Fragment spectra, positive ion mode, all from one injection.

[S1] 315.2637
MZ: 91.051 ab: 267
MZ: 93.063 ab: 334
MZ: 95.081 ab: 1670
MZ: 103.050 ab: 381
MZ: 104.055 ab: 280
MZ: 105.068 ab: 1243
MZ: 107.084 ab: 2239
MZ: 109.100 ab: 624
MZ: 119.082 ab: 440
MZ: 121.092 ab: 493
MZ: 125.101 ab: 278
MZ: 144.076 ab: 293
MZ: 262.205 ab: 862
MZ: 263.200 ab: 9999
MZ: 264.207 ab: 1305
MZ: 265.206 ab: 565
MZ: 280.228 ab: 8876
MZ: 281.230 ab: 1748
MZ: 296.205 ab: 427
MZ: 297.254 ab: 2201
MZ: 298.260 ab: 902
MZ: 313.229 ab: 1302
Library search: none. Ranked ion formulas (unconfirmed): C17H35N2O3+, score 0.81. If right, neutral C17H34N2O3, [M+H]+. Losses from the precursor: H2O to 297.254, H2O + NH3 to 280.228. Eluted at 11.3 min.

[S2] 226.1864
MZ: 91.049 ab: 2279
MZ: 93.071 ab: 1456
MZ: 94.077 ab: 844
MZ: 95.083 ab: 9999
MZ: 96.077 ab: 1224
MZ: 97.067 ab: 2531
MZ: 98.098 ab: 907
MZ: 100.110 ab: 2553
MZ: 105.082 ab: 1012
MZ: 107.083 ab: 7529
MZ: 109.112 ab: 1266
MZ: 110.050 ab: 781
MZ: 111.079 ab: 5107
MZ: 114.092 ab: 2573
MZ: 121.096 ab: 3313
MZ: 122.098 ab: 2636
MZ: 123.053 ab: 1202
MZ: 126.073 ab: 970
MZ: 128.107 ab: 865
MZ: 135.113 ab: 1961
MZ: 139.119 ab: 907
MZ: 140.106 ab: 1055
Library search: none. No confident formula. Small ions: 100.110 C6H14N+. Eluted at 11.3 min.

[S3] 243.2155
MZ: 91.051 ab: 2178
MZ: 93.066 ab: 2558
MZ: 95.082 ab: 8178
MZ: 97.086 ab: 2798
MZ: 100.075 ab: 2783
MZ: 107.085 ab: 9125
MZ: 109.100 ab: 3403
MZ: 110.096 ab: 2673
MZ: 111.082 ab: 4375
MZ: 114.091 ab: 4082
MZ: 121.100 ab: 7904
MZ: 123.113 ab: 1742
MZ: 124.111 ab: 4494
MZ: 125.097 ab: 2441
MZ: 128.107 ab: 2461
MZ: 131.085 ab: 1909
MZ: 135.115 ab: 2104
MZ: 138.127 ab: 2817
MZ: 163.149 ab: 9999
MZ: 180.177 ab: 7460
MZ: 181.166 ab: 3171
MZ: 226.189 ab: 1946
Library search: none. No confident formula. Losses from the precursor: NH3 to 226.189. Eluted at 11.4 min.

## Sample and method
Sample origin: Bacteria (unidentified marine isolate)
Mass spectrometer: micrOTOF-Q II
Study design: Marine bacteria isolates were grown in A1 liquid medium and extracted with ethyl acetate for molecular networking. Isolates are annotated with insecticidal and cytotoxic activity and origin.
This injection: method: C18 reverse phase, ESI positive, micrOTOF-Q II; extract: ethyl acetate; material: bacterial culture extract; insecticidal activity class: C; medium: A1 liquid medium
Project: Dataset Creation from GNPS Molcular Networking
